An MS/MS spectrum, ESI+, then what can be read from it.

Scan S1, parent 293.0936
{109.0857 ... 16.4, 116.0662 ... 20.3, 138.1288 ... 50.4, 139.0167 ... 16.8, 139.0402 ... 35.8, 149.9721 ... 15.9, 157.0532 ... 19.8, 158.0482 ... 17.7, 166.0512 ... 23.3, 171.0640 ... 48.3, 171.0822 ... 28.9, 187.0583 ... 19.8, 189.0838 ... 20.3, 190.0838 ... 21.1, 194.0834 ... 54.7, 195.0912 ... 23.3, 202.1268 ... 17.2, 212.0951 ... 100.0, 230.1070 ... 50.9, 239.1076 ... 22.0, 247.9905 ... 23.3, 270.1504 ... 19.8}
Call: By mass alone: 138.1288 C9H16N+. Tentative formulas, best first: C14H17N2O3S+, score 0.14. Eluted at 237 s.

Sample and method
Mass spectrometer: maXis
Sample: run type: standard; method: Bruker maXis qTOF, positive ESI, C18 reversed phase LC-MS/MS; material: natural product library compound MLS001049111
Title: NIH Natural Products Library
Accession: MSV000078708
